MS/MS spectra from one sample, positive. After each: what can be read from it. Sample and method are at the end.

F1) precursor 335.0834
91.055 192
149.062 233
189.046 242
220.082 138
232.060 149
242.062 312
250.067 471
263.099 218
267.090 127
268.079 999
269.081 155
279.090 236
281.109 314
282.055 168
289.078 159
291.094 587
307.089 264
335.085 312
Mass differences fit CO to 307.089, CO2 to 291.094, CH2O2 to 289.078. Tentative formulas, best first: C14H15N4O4S+ (82% of fragment height). If right, neutral C14H14N4O4S, [M+H]+. Assuming C14H15N4O4S+: fragment formulas: 307.089 C13H15N4O3S+, 291.094 C13H15N4O2S+, 289.078 C13H13N4O2S+, 282.055 C11H12N3O4S+, 268.079 C11H14N3O3S+, 267.090 C14H11N4O2+, 263.099 C12H15N4OS+, 250.067 C11H12N3O2S+, 220.082 C12H14NOS+, 91.055 C7H7+. It comes off at 1.9 min.

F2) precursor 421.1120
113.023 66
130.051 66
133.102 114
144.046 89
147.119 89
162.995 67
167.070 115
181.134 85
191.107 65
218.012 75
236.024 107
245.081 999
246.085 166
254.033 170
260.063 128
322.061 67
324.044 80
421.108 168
Mass differences fit C6H8O6 to 245.081. Fragments with one fitting formula: 147.119 C11H15+, 133.102 C10H13+, 130.051 C5H8NO3+. It comes off at 2.6 min.

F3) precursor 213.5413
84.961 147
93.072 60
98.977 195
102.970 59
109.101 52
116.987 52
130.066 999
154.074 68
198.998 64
Unassigned. It comes off at 2.8 min.

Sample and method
Species: Homo sapiens
Acquired on: impact
Preparation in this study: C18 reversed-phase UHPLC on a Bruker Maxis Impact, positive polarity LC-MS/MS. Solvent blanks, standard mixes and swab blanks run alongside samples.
Material: Urine
Clinical group: type 1 diabetes
Method: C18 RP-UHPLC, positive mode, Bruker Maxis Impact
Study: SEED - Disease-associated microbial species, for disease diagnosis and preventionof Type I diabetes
